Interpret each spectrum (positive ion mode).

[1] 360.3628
ion 66.9855: 0.01
ion 75.8978: 0.01
ion 88.1182: 0.01
ion 91.0537: 0.04 (C7H7+)
ion 128.0170: 0.01
ion 205.9506: 0.01
ion 208.1975: 0.01
ion 241.0790: 0.01
ion 268.2990: 0.11 (C18H38N+ (C7H8 lost))
ion 360.3613: 1.00 (precursor)
Interpretation: [M]+ of C25H46N; a weak lead is Cetalkonium, CCCCCCCCCCCCCCCC[N+](C)(C)Cc1ccccc1 or something close to it. Likely class: Benzene and substituted derivatives. Elutes at 579 s.
Chance of each structure for C25H46N [M]+: Cetalkonium, CCCCCCCCCCCCCCCC[N+](C)(C)Cc1ccccc1: 0.65 | benzyl-decyl-heptyl-methylazanium, CCCCCCCCCC[N+](C)(CCCCCCC)Cc1ccccc1: 0.08 | benzyl-(2-ethyltetradecyl)-dimethylazanium, CCCCCCCCCCCCC(CC)C[N+](C)(C)Cc1ccccc1: 0.04 | benzyl(trihexyl)azanium, CCCCCC[N+](CCCCCC)(CCCCCC)Cc1ccccc1: 0.03 | other: 0.20

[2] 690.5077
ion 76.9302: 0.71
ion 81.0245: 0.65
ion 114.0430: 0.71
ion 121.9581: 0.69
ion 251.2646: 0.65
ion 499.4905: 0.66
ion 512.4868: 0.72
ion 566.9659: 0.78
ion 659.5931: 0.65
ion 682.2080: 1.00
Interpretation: Ion formula probably C37H73NO8P+. Elutes at 667 s.

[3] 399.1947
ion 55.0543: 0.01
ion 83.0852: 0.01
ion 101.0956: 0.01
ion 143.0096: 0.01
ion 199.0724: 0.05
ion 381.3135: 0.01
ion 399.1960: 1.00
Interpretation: Small ions: 101.0956 C6H13O+, 83.0852 C6H11+, 55.0543 C4H7+. Elutes at 726 s.

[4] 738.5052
ion 120.9656: 0.65
ion 135.1164: 0.03
ion 145.9972: 0.06 (C2H6NNaO3P+)
ion 164.0078: 1.00 (C2H8NNaO4P+)
ion 237.2204: 0.06 (C16H29O+)
ion 265.2516: 0.05 (C18H33O+)
ion 413.2054: 0.05 (C19H35NaO6P+)
ion 575.5011: 0.40 (C37H67O4+)
ion 576.5043: 0.04
ion 597.4830: 0.30
Interpretation: C39H74NNaO8P+; most likely C39H74NO8P as [M+Na]+. No structure assigned. Likely class: Glycerophospholipids. Elutes at 801 s.

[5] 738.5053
ion 95.0852: 0.03
ion 120.9657: 0.58
ion 145.9973: 0.06 (C2H6NNaO3P+)
ion 164.0078: 1.00 (C2H8NNaO4P+)
ion 237.2216: 0.04
ion 265.2517: 0.05 (C18H33O+)
ion 413.2050: 0.06 (C19H35NaO6P+)
ion 441.2371: 0.04
ion 575.5010: 0.38 (C37H67O4+)
ion 597.4832: 0.34
Interpretation: C39H74NNaO8P+; most likely C39H74NO8P as [M+Na]+. No structure assigned. Elutes at 836 s.

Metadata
Source given for the study: environmental samples
Instrument: LTQ Orbitrap Elite
Method: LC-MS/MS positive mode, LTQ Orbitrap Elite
Extract: PPL solid-phase extraction
Material: seawater or river water
Setting: river water (Tijuana River)
Latitude and longitude as deposited: 32.55 N, 117.08 W
Site: Tijuana River
Dataset: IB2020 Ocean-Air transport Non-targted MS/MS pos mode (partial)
